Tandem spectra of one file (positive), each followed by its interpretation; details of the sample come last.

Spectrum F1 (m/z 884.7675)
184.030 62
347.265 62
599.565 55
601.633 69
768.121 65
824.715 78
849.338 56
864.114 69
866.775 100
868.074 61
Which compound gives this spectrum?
Ion formula probably C56H102NO6+. It comes off at 69.1 min.

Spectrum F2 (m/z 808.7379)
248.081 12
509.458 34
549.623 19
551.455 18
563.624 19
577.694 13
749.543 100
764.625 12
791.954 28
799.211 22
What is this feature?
Ion formula probably C50H98NO6+. It comes off at 69.2 min.

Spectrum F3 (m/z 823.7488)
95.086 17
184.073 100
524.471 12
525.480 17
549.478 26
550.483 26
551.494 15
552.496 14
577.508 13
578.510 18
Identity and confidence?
By mass alone: 95.086 C7H11+. It comes off at 69.3 min.

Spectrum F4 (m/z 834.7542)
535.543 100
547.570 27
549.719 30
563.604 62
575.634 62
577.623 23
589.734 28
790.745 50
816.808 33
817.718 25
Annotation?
Ion formula probably C52H100NO6+. It comes off at 69.3 min.

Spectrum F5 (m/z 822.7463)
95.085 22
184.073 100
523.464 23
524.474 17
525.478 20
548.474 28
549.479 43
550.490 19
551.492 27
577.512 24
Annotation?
By mass alone: 95.085 C7H11+. It comes off at 69.3 min.

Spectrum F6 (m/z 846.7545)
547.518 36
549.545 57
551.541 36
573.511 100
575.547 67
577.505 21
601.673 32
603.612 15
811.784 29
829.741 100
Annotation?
Ion formula probably C53H100NO6+. It comes off at 69.4 min.

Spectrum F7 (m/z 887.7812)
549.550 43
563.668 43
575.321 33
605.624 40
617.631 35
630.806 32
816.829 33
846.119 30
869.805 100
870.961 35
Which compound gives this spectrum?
Ion formula probably C55H103N2O6+. This ion alone may not settle the call. It comes off at 69.4 min.

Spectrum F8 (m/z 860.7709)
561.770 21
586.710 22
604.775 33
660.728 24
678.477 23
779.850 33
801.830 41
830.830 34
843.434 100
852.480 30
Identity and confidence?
Ion formula probably C54H102NO6+. It comes off at 69.4 min.

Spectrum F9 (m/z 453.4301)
95.086 100 C7H11+
97.101 20 C7H13+
109.101 36 C8H13+
123.117 15 C9H15+
137.133 24 C10H17+
155.143 51 C10H19O+
173.153 12 C10H21O2+
213.184 12 C13H25O2+
327.078 17
434.800 8
What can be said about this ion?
Ion formula probably C29H57O3+. It comes off at 69.5 min.

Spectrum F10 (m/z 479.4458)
95.085 25 C7H11+
97.101 100 C7H13+
109.101 15 C8H13+
111.117 51 C8H15+
121.101 7 C9H13+
123.117 8 C9H15+
125.132 10 C9H17+
137.132 7 C10H17+
155.143 11 C10H19O+
479.446 25 C31H59O3+ (precursor)
Which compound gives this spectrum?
Ion formula probably C31H59O3+. It comes off at 69.5 min.

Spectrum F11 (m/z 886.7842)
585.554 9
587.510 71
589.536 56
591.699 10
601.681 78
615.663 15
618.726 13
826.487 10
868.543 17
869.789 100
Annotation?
Ion formula probably C56H104NO6+. It comes off at 69.6 min.

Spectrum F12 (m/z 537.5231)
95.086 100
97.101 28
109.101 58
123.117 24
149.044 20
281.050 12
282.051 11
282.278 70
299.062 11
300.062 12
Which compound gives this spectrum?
By mass alone: 123.117 C9H15+, 109.101 C8H13+, 97.101 C7H13+, 95.086 C7H11+. It comes off at 69.7 min.

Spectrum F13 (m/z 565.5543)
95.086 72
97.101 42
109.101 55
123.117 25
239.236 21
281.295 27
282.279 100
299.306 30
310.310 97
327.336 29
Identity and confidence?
By mass alone: 123.117 C9H15+, 109.101 C8H13+, 97.101 C7H13+, 95.086 C7H11+. It comes off at 69.7 min.

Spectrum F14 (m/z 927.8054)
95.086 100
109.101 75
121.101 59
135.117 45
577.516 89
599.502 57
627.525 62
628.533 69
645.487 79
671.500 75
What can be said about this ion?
By mass alone: 135.117 C10H15+, 121.101 C9H13+, 109.101 C8H13+, 95.086 C7H11+. It comes off at 69.7 min.

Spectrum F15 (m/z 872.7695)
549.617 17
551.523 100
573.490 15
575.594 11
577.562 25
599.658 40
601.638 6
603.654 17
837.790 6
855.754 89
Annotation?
Ion formula probably C55H102NO6+. It comes off at 69.8 min.

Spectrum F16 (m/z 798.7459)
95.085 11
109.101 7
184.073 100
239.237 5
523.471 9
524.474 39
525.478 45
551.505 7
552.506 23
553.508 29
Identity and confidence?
By mass alone: 109.101 C8H13+, 95.085 C7H11+. It comes off at 69.8 min.

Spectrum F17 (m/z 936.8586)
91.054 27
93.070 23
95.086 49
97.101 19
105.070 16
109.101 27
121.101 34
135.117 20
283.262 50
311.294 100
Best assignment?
By mass alone: 135.117 C10H15+, 121.101 C9H13+, 109.101 C8H13+, 105.070 C8H9+, 97.101 C7H13+, 95.086 C7H11+, 93.070 C7H9+, 91.054 C7H7+. Commonly read as 91.054 (benzyl or tropylium), though other structures fit. It comes off at 69.8 min.

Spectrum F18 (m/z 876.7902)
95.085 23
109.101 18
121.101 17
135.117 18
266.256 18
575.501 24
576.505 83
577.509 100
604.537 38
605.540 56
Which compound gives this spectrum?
By mass alone: 135.117 C10H15+, 121.101 C9H13+, 109.101 C8H13+, 95.085 C7H11+. It comes off at 69.9 min.

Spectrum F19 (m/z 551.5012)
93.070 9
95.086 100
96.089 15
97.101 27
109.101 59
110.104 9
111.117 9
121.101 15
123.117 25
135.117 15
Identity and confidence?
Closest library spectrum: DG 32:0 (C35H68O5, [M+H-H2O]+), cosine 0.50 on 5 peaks; too weak to name it. Tentative formulas, best first: C35H67O4+ (score 0.30, explains 75%). By mass alone: 135.117 C10H15+, 123.117 C9H15+, 121.101 C9H13+, 111.117 C8H15+, 109.101 C8H13+, 97.101 C7H13+, 95.086 C7H11+, 93.070 C7H9+. It comes off at 69.9 min.

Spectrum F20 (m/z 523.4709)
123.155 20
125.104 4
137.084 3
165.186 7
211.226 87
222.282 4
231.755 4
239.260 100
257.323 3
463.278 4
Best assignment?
Ion formula C33H63O4+; adduct and structure open. A better scan would help confirm this. It comes off at 69.9 min.

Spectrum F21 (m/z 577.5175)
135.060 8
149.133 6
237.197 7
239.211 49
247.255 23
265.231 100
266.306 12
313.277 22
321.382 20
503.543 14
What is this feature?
Ion formula C37H69O4+; adduct and structure open. A better scan would help confirm this. It comes off at 70.0 min.

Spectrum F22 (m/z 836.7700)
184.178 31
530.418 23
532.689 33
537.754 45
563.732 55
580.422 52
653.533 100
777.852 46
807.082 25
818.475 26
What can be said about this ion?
Ion formula C52H102NO6+; adduct and structure open. A better scan would help confirm this. It comes off at 70.1 min.

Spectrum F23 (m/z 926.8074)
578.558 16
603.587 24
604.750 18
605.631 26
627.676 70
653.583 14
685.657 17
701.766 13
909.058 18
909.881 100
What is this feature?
Ion formula C59H106NO6+; adduct and structure open. The selected precursor is its M+2 isotope peak. It comes off at 70.1 min.

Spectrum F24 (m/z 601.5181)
95.086 46 C7H11+
97.101 15 C7H13+
109.101 32 C8H13+
121.101 24 C9H13+
123.117 18 C9H15+
135.117 22 C10H15+
149.132 14 C11H17+
263.237 18 C18H31O+
265.252 15 C18H33O+
601.519 100 C39H69O4+ (precursor)
Identity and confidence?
C39H69O4+; most likely C39H70O5 as [M+H-H2O]+. No structure assigned. It comes off at 70.1 min.

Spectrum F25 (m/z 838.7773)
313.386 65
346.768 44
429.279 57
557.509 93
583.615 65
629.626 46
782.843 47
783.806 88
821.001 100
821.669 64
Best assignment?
Ion formula probably C52H102NO6+. The selected precursor is its M+2 isotope peak. It comes off at 70.2 min.

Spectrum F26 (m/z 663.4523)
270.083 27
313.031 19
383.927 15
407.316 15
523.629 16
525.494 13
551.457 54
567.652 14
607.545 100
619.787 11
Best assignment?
Ion formula C42H64O4P+; adduct and structure open. A better scan would help confirm this. It comes off at 70.3 min.

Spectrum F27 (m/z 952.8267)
95.086 95 C7H11+
109.101 62 C8H13+
121.101 65 C9H13+
123.117 40 C9H15+
135.117 45 C10H15+
265.252 36 C18H33O+
603.534 54 C39H71O4+
629.549 37 C41H73O4+
653.548 100 C43H73O4+
655.564 42 C43H75O4+
What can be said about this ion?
Ion formula C61H110NO6+; adduct and structure open. A better scan would help confirm this. It comes off at 70.3 min.

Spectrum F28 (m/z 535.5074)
95.086 37 C7H11+
97.101 100 C7H13+
109.101 23 C8H13+
111.117 49 C8H15+
121.101 18 C9H13+
123.117 17 C9H15+
125.132 9 C9H17+
135.117 14 C10H15+
137.132 8 C10H17+
237.221 7 C16H29O+
What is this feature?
Ion formula probably C35H67O3+. It comes off at 70.4 min.

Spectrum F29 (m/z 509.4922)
95.085 39 C7H11+
97.101 32 C7H13+
99.117 14 C7H15+
109.101 33 C8H13+
111.117 19 C8H15+
123.117 21 C9H15+
211.205 40 C14H27O+
269.247 21 C17H33O2+
450.976 26
509.493 100 C33H65O3+ (precursor)
Annotation?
Ion formula probably C33H65O3+. A better scan would help confirm this. It comes off at 70.4 min.

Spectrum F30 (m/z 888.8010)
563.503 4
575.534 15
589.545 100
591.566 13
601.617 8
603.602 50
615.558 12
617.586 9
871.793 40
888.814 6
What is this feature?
Ion formula C56H106NO6+; adduct and structure open. A better scan would help confirm this. It comes off at 70.4 min.

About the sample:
Organism: Homo sapiens
Acquired on: LTQ Orbitrap Velos
Time: 36 h
Method: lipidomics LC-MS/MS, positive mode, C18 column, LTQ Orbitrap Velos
Strain: Calu-3
Material: cultured lung cells, lipid extract
Extract: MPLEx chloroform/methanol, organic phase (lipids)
Treatment: pandemic H1N1 influenza virus (Cal04)
Study: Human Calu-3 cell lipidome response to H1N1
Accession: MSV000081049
